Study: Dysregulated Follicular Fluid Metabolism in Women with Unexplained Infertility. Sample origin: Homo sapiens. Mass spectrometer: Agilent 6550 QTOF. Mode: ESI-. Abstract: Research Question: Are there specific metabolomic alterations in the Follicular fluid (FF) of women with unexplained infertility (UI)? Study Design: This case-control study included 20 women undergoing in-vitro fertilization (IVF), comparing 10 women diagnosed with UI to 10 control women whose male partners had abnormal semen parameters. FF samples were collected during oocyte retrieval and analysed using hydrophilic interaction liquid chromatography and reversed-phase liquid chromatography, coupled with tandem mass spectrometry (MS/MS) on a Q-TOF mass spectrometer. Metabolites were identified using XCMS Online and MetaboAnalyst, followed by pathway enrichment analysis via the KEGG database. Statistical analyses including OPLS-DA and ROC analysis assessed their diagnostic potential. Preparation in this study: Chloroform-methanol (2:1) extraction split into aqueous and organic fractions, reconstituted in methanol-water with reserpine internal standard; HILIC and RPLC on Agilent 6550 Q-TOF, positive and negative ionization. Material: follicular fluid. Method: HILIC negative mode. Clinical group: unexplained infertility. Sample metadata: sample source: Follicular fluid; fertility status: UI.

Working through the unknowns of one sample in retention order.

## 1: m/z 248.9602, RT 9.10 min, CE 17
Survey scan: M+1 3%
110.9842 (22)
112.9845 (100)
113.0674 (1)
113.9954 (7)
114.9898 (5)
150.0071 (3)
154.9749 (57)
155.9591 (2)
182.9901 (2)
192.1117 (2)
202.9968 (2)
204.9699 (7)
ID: Likely inorganic or metal-containing ion. Estimated probability 0.80.

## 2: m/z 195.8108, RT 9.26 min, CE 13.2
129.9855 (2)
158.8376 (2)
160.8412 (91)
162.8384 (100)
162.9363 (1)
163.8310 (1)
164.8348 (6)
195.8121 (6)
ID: Likely inorganic or metal-containing ion. Estimated probability 0.80.

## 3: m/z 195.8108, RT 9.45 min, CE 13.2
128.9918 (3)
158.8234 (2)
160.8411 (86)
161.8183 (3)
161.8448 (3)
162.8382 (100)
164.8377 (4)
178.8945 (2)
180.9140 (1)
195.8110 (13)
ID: Likely inorganic or metal-containing ion. Estimated probability 0.80.

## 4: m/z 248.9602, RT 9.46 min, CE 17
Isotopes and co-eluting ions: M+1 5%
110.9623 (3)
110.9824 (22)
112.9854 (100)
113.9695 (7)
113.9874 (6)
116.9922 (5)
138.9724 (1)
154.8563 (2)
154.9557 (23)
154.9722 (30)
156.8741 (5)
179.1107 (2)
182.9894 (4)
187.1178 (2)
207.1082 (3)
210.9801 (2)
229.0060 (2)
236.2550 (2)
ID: Likely inorganic or metal-containing ion. Estimated probability 0.80.

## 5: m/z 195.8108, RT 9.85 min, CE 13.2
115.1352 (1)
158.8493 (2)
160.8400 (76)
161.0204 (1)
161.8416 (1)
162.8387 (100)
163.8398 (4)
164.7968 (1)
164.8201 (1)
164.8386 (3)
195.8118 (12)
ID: Likely inorganic or metal-containing ion. Estimated probability 0.80.

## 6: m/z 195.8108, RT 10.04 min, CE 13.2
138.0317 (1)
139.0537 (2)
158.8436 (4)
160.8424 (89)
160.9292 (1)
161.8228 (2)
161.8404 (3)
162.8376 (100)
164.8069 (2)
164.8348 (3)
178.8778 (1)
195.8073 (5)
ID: Likely inorganic or metal-containing ion. Estimated probability 0.80.

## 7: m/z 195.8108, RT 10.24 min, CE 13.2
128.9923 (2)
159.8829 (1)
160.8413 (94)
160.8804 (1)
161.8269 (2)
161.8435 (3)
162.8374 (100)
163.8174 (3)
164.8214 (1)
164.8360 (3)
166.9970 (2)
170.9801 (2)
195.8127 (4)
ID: Likely inorganic or metal-containing ion. Estimated probability 0.80.

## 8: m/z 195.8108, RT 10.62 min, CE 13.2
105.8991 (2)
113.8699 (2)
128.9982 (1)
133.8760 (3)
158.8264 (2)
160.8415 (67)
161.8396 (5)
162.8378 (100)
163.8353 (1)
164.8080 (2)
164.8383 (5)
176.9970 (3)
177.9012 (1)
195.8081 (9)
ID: Likely inorganic or metal-containing ion. Estimated probability 0.80.

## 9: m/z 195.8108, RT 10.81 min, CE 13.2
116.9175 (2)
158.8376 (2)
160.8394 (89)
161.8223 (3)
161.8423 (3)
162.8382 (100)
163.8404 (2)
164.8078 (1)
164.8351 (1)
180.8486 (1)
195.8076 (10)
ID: Likely inorganic or metal-containing ion. Estimated probability 0.80.

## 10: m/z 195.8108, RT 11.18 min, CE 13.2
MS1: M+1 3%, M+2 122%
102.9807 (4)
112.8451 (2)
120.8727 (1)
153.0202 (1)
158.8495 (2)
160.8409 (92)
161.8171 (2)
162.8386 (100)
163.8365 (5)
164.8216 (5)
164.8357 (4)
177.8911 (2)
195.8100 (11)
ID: Likely inorganic or metal-containing ion. Estimated probability 0.80.

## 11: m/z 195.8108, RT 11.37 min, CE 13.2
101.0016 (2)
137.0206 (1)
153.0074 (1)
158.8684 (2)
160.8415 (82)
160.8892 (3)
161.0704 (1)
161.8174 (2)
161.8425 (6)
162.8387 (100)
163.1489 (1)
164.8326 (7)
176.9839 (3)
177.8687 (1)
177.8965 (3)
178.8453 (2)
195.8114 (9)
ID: Likely inorganic or metal-containing ion. Estimated probability 0.80.

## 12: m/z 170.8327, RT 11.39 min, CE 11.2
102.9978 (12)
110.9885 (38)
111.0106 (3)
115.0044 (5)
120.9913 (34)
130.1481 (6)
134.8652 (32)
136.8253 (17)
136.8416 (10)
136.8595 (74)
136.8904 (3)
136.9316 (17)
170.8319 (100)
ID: Likely inorganic or metal-containing ion. This scan alone may not settle the call. Estimated probability 0.78.

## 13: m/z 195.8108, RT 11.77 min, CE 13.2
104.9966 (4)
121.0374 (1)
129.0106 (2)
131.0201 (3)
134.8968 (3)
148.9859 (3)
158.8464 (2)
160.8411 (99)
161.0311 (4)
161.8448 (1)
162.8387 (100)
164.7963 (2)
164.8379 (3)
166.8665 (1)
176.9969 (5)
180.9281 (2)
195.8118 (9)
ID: Likely inorganic or metal-containing ion. Estimated probability 0.80.

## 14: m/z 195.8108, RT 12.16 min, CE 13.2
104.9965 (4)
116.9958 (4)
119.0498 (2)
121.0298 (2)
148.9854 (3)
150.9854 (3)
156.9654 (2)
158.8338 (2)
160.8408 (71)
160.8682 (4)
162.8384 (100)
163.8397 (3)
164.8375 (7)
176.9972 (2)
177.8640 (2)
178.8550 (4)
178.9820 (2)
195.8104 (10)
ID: Likely inorganic or metal-containing ion. Estimated probability 0.80.

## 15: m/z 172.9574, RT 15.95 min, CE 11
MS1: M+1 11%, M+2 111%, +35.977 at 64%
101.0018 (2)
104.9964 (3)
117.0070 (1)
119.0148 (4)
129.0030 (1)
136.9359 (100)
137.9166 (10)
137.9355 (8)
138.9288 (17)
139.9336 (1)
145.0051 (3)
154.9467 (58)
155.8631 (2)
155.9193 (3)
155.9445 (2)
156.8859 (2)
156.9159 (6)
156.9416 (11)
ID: Likely inorganic or metal-containing ion. Estimated probability 0.80.

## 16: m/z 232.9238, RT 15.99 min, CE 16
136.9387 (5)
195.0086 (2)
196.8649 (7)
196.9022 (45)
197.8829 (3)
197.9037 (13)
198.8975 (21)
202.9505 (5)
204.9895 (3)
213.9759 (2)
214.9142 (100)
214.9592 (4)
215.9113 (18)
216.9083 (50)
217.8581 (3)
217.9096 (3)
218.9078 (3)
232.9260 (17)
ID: Likely inorganic or metal-containing ion. Estimated probability 0.80.

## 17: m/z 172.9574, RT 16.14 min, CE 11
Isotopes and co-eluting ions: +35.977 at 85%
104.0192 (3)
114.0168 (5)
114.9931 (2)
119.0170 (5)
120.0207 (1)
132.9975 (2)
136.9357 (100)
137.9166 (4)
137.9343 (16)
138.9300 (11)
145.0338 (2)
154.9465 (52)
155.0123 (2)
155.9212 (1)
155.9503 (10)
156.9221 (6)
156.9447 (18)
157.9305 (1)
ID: Likely inorganic or metal-containing ion. Estimated probability 0.80.

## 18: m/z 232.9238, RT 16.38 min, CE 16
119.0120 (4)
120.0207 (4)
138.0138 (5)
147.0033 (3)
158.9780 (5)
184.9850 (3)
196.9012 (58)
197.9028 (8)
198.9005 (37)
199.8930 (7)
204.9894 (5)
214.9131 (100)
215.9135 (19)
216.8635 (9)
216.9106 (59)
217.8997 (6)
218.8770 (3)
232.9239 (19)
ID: Likely inorganic or metal-containing ion. Estimated probability 0.80.

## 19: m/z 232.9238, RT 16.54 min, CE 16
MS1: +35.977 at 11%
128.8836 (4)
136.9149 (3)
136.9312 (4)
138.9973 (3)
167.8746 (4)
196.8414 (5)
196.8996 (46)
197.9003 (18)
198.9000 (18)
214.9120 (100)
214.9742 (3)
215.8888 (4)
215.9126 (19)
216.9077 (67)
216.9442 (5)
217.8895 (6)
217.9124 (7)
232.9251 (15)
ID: Likely inorganic or metal-containing ion. Estimated probability 0.80.

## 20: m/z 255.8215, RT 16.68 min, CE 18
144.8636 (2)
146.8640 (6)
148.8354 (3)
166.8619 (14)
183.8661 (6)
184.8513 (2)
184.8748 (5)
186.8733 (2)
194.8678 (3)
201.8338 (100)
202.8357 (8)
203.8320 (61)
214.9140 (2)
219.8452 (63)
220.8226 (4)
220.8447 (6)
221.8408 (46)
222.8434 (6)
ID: Likely inorganic or metal-containing ion. Estimated probability 0.80.

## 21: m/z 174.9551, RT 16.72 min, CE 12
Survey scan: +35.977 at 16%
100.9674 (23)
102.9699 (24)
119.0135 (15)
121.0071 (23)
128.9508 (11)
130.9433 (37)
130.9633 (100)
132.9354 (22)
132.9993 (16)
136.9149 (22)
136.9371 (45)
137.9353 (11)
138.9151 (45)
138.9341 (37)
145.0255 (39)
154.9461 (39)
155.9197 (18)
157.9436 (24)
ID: Ion formula probably CH5O6P2-. Some main peaks are unassigned, so the spectrum may be mixed.

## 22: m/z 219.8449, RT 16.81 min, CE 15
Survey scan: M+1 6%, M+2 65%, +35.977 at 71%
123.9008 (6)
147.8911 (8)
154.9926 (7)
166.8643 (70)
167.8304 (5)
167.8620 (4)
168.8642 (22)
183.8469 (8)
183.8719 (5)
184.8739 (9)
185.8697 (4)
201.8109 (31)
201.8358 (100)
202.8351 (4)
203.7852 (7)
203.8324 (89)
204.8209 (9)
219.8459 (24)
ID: Likely inorganic or metal-containing ion. Estimated probability 0.80.

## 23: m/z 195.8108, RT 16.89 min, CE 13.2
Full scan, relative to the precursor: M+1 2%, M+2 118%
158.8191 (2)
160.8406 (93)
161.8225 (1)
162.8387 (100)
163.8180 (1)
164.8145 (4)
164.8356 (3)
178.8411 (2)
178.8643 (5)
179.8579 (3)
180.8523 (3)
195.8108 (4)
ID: Likely inorganic or metal-containing ion. Estimated probability 0.80.

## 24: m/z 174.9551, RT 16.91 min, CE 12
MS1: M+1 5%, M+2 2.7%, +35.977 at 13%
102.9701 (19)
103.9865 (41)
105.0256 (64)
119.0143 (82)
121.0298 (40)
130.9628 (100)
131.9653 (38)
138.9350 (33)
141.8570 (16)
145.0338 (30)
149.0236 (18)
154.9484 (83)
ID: Ion formula probably CH5O6P2-.

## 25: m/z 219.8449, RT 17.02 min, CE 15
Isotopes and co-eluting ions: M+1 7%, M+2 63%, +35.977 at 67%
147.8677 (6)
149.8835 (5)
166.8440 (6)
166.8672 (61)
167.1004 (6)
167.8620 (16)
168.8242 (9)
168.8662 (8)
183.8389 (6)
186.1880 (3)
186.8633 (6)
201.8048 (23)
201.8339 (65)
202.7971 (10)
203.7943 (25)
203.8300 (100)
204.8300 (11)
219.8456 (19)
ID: Likely inorganic or metal-containing ion. Estimated probability 0.80.
